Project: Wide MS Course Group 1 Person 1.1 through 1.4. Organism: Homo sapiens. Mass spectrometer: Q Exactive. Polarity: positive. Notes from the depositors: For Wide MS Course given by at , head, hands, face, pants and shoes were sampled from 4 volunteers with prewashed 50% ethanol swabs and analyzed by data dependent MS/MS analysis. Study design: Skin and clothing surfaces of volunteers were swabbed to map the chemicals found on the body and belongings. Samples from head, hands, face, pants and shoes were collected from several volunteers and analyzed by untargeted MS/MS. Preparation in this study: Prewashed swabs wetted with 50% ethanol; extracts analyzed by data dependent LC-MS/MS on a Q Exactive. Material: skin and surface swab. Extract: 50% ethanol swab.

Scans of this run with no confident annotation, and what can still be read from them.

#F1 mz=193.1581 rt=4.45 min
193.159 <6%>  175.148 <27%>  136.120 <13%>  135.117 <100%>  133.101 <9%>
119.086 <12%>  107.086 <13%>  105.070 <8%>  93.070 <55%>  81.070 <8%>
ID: Likely formula C13H20O ([M+H]+, ion C13H21O+).
Assigned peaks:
- 193.159 C13H21O+ (precursor)
- 175.148 C13H19+ loss of H2O
- 135.117 C10H15+ loss of C3H6O
- 119.086 C9H11+ loss of C4H10O
- 107.086 C8H11+ loss of C5H10O
- 105.070 C8H9+ loss of C5H12O
- 93.070 C7H9+
- 81.070 C6H9+
Possible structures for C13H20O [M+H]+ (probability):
- 0.05 Ionone, CC(=O)C=CC1C(C)=CCCC1(C)C
- 0.05 1-(3-methyl-6-prop-1-en-2-ylcyclohex-2-en-1-yl)propan-2-one, C=C(C)C1CCC(C)=CC1CC(C)=O
- 0.04 pseudoionone, CC(=O)C=CC=C(C)CCC=C(C)C
- 0.86 something else

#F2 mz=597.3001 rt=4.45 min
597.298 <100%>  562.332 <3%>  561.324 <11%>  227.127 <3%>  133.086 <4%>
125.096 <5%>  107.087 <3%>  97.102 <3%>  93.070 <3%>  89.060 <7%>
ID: Likely formula C26H51ClO11 ([M+Na]+, ion C26H51ClNaO11+). Another ion of the same compound would help confirm this.
Assigned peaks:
- 597.298 C26H51ClNaO11+ (precursor)
- 561.324 C26H50NaO11+ loss of HCl
- 227.127 C12H19O4+
- 125.096 C8H13O+
- 97.102 C7H13+
- 93.070 C7H9+
- 89.060 C4H9O2+

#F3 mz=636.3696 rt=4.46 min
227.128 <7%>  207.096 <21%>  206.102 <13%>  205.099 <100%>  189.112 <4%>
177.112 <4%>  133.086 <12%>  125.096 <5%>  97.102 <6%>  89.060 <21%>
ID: Low-mass fragments fit 125.096 C8H13O+, 97.102 C7H13+, 89.060 C4H9O2+. Possible markers: 89.060 (polyethylene glycol unit). No formula scored well. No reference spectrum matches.

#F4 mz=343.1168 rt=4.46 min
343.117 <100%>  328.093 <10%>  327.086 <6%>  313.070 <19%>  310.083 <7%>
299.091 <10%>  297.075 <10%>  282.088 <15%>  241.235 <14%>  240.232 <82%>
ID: Likely formula C19H18O6 ([M+H]+, ion C19H19O6+).

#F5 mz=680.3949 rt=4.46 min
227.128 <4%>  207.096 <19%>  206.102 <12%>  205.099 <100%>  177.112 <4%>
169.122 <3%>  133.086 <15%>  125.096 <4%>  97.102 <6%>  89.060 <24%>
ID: Low-mass fragments fit 97.102 C7H13+, 89.060 C4H9O2+. Possible markers: 89.060 (polyethylene glycol unit). No formula scored well. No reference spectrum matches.

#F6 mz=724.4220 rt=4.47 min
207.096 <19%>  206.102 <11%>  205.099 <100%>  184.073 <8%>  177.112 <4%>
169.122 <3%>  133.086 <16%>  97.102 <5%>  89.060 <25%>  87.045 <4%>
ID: Low-mass fragments fit 89.060 C4H9O2+. Possible markers: 89.060 (polyethylene glycol unit). No formula scored well. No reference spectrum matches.

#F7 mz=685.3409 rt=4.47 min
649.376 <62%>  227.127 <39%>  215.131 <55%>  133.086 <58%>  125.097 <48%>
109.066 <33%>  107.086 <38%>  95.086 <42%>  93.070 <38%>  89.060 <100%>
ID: Best ion formula, uncertain: C32H54NaO14+.

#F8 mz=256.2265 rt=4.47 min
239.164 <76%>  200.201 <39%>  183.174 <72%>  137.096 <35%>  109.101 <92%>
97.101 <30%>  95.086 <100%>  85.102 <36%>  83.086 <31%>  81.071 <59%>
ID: Low-mass fragments fit 109.101 C8H13+, 97.101 C7H13+, 95.086 C7H11+, 85.102 C6H13+, 83.086 C6H11+, 81.071 C6H9+. No formula scored well. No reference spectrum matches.

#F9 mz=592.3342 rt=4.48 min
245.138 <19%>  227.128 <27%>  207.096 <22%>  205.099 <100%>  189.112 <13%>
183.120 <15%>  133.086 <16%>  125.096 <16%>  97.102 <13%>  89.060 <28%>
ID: Best ion formula, uncertain: C28H50NO12+. This scan alone may not settle the call.

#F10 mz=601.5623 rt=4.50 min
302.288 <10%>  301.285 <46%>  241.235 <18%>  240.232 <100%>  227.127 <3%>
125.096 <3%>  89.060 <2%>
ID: Best ion formula, uncertain: C34H73N4O4+.
Assigned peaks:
- 301.285 C17H37N2O2+
- 240.232 C15H30NO+
Possible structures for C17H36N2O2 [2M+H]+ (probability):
- 0.30 lauramidopropyl dimethylamine oxide, CCCCCCCCCCCC(=O)NCCC[N+](C)(C)[O-]
- 0.70 something else

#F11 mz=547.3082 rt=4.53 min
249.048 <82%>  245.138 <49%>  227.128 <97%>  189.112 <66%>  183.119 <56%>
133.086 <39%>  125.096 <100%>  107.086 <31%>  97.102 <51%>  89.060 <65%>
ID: Best ion formula, uncertain: C27H47O11+. This scan alone may not settle the call.
Assigned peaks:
- 245.138 C12H21O5+
- 227.128 C12H19O4+
- 189.112 C9H17O4+
- 125.096 C8H13O+
- 107.086 C8H11+
- 97.102 C7H13+
- 89.060 C4H9O2+

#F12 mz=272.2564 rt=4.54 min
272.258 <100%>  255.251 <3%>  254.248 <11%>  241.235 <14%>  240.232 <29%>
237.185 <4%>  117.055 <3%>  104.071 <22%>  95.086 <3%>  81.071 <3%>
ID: Best ion formula, uncertain: C16H34NO2+.
Assigned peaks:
- 272.258 C16H34NO2+ (precursor)
- 254.248 C16H32NO+ loss of H2O
- 240.232 C15H30NO+ loss of CH4O
- 104.071 C4H10NO2+
- 95.086 C7H11+
- 81.071 C6H9+

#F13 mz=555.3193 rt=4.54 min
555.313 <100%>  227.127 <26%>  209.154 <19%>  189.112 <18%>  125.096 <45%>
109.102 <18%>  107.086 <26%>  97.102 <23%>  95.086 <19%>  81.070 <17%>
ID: Low-mass fragments fit 125.096 C8H13O+, 109.102 C8H13+, 107.086 C8H11+, 97.102 C7H13+, 95.086 C7H11+, 81.070 C6H9+. No formula scored well. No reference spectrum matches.

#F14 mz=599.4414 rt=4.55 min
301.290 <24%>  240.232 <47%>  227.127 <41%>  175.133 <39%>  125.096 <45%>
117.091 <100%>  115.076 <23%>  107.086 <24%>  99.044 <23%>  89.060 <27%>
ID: Low-mass fragments fit 125.096 C8H13O+, 117.091 C6H13O2+, 115.076 C6H11O2+, 107.086 C8H11+, 99.044 C5H7O2+, 89.060 C4H9O2+. Possible markers: 89.060 (polyethylene glycol unit). No formula scored well. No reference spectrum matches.

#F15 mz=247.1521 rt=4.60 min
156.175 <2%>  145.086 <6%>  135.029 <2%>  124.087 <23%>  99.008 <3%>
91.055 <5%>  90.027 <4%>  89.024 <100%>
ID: Low-mass fragments fit 145.086 C7H13O3+, 124.087 C6H10N3+. No formula scored well. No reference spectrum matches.
